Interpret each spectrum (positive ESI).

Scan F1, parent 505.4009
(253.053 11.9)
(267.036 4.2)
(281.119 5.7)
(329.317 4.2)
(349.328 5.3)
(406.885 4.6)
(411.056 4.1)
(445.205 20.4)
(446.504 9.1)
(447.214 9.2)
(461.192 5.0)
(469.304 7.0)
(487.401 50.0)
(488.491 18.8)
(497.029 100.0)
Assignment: Tentative composition C30H53N2O4+. This scan alone may not settle the call. Elutes at 24.4 min.

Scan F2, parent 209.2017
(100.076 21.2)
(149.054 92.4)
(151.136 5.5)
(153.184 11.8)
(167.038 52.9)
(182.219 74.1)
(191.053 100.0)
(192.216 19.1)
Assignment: Ion formula C13H25N2+; adduct and structure open. This scan alone may not settle the call. Much of the strong signal is not assigned to this ion. Elutes at 24.5 min.

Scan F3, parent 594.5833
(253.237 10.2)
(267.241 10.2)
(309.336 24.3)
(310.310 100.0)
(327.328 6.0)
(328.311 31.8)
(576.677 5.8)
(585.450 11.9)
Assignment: Tentative composition C38H76NO3+. Confidence 0.84. Elutes at 24.5 min.
Chance of each structure for C38H75NO3 [M+H]+: 2-(octadecanoylamino)ethyl octadecanoate, CCCCCCCCCCCCCCCCCC(=O)NCCOC(=O)CCCCCCCCCCCCCCCCC: 0.30; something else: 0.70
Assigned peaks: 327.328 C21H43O2+; 310.310 C20H40NO+

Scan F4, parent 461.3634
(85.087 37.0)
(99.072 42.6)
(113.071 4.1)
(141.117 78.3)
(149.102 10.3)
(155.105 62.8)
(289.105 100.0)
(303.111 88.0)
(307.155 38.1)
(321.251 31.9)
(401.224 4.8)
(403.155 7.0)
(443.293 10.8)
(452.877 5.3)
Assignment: Ion formula C29H49O4+; adduct and structure open. This scan alone may not settle the call. Much of the strong signal is not assigned to this ion. Elutes at 24.5 min.

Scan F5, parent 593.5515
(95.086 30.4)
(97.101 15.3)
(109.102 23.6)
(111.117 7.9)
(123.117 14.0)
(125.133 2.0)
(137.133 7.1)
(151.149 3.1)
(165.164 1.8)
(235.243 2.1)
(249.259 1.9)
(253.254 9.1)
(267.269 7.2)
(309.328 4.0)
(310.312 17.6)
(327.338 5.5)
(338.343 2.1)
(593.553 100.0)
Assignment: Tentative composition C38H73O4+. Elutes at 24.5 min.
Assigned peaks: 593.553 precursor; 267.269 C18H35O+; 253.254 C17H33O+; 249.259 C18H33+; 235.243 C17H31+; 165.164 C12H21+; 151.149 C11H19+; 137.133 C10H17+; 125.133 C9H17+; 123.117 C9H15+; 111.117 C8H15+; 109.102 C8H13+; 97.101 C7H13+; 95.086 C7H11+

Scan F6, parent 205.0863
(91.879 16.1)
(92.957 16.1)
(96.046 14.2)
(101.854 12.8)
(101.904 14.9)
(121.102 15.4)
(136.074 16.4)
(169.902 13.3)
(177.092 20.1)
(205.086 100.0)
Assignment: Tentative composition C12H13O3+. Elutes at 24.8 min.

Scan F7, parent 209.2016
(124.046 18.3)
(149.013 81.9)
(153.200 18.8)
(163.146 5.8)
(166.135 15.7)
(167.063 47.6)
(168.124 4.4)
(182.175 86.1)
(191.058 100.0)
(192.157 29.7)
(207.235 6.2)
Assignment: Tentative composition C13H25N2+. This scan alone may not settle the call. Much of the strong signal is not assigned to this ion. Elutes at 24.8 min.

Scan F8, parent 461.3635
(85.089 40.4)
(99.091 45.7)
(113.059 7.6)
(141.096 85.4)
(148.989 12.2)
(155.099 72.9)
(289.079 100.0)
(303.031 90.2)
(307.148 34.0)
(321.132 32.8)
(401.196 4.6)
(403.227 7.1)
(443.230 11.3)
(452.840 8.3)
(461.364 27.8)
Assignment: Ion formula C29H49O4+; adduct and structure open. This scan alone may not settle the call. Much of the strong signal is not assigned to this ion. Elutes at 24.9 min.

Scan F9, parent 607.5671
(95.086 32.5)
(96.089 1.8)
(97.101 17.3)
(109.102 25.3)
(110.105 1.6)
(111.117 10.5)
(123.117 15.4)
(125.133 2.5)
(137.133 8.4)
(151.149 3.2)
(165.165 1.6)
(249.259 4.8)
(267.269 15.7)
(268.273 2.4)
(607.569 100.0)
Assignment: Ion formula C39H75O4+; adduct and structure open. Confidence 1.00. Elutes at 24.9 min.
Assigned peaks: 607.569 precursor; 267.269 C18H35O+; 249.259 C18H33+; 165.165 C12H21+; 151.149 C11H19+; 137.133 C10H17+; 125.133 C9H17+; 123.117 C9H15+; 111.117 C8H15+; 109.102 C8H13+; 97.101 C7H13+; 95.086 C7H11+

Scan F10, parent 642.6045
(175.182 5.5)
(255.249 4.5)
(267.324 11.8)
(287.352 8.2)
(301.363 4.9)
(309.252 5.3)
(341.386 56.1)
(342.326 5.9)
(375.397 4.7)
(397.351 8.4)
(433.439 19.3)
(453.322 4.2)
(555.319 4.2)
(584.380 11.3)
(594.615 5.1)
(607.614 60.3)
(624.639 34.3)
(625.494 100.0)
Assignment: Tentative composition C39H80NO5+. Elutes at 24.9 min.

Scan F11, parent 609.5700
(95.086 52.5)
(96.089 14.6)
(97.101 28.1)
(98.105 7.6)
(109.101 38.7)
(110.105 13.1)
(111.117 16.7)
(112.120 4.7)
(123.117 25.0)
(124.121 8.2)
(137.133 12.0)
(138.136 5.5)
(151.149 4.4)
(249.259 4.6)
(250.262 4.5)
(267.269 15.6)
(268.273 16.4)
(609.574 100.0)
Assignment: By mass alone: 151.149 C11H19+, 137.133 C10H17+, 123.117 C9H15+, 111.117 C8H15+, 109.101 C8H13+, 97.101 C7H13+, 95.086 C7H11+. No formula scored well. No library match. Elutes at 24.9 min.

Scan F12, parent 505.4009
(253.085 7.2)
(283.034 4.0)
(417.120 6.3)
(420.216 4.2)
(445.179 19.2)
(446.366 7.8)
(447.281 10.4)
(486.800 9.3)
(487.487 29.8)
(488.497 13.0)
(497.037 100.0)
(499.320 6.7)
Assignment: Tentative composition C30H53N2O4+. This scan alone may not settle the call. Much of the strong signal is not assigned to this ion. Elutes at 25.0 min.

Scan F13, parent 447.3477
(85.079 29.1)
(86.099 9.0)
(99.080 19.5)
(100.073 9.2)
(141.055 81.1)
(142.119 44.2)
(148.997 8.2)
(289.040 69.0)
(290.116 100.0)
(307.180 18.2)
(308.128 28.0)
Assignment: Tentative composition C28H47O4+. Much of the strong signal is not assigned to this ion. Elutes at 25.0 min.

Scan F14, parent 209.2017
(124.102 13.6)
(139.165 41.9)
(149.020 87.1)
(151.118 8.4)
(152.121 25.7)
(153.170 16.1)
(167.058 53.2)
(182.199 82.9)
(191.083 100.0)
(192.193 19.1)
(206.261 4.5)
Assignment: Ion formula C13H25N2+; adduct and structure open. This scan alone may not settle the call. Much of the strong signal is not assigned to this ion. Elutes at 25.2 min.

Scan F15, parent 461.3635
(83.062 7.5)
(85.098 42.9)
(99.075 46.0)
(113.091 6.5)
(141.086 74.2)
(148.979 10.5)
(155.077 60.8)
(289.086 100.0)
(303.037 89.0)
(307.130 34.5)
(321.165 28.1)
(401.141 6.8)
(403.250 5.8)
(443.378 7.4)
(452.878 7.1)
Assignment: Ion formula C29H49O4+; adduct and structure open. This scan alone may not settle the call. Much of the strong signal is not assigned to this ion. Elutes at 25.2 min.

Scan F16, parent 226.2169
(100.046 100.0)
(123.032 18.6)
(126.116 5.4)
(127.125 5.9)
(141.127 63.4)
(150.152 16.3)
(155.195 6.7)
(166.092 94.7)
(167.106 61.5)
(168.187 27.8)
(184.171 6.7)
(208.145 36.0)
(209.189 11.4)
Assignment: Tentative composition C14H28NO+. This scan alone may not settle the call. Much of the strong signal is not assigned to this ion. Elutes at 25.3 min.

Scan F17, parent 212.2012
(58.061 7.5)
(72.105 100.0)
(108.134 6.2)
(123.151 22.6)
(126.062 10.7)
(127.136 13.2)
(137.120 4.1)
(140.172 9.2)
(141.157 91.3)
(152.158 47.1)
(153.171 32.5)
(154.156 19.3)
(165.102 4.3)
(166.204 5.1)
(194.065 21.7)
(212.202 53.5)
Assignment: Tentative composition C13H26NO+. Much of the strong signal is not assigned to this ion. Elutes at 25.3 min.

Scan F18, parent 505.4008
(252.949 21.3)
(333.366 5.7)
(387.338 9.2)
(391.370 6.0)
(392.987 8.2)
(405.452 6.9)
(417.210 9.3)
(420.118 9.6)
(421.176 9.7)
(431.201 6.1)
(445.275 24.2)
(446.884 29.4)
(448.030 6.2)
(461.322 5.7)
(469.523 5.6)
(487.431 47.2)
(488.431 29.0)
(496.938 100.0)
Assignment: Tentative composition C30H53N2O4+. This scan alone may not settle the call. Much of the strong signal is not assigned to this ion. Elutes at 25.4 min.

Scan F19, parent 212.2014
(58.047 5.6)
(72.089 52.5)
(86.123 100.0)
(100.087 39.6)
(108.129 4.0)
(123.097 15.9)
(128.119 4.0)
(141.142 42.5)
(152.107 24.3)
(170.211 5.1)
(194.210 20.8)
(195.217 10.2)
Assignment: Tentative composition C13H26NO+. Much of the strong signal is not assigned to this ion. Elutes at 25.7 min.

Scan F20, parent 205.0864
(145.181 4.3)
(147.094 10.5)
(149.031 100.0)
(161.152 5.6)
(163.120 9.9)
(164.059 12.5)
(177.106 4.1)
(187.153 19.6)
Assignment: Tentative composition C12H13O3+. This scan alone may not settle the call. Much of the strong signal is not assigned to this ion. Elutes at 25.8 min.

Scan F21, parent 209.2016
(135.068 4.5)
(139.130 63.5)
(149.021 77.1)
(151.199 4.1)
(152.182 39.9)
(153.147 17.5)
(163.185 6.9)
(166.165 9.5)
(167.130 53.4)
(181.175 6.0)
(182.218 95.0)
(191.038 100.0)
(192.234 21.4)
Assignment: Ion formula C13H25N2+; adduct and structure open. This scan alone may not settle the call. Much of the strong signal is not assigned to this ion. Elutes at 26.0 min.

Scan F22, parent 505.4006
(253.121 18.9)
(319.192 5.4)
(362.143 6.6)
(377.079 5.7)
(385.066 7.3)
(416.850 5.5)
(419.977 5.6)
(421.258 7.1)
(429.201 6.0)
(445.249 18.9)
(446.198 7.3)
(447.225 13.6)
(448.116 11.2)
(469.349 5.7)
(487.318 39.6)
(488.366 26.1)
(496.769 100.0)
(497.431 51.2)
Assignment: Tentative composition C30H53N2O4+. This scan alone may not settle the call. Elutes at 26.0 min.

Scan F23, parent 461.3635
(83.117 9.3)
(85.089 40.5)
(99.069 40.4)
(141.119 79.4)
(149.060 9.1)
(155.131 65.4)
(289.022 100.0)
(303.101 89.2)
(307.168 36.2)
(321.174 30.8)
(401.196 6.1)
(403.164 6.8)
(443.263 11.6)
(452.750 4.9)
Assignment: Ion formula C29H49O4+; adduct and structure open. This scan alone may not settle the call. Much of the strong signal is not assigned to this ion. Elutes at 26.1 min.

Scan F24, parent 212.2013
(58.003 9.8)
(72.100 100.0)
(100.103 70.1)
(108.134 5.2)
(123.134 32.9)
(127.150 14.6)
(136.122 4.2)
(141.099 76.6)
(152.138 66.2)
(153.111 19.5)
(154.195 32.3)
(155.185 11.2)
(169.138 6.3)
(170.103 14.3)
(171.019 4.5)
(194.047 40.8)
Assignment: Tentative composition C13H26NO+. Much of the strong signal is not assigned to this ion. Elutes at 26.2 min.

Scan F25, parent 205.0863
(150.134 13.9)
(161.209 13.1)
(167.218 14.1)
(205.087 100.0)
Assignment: Tentative composition C12H13O3+. Elutes at 26.3 min.

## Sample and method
Sample origin: Homo sapiens
Mass spectrometer: LTQ Velos ETD
Sample metadata: clinical group: reference population, no known metabolic disease; method: LC-MS/MS lipidomics, positive mode; material: cerebrospinal fluid
Project: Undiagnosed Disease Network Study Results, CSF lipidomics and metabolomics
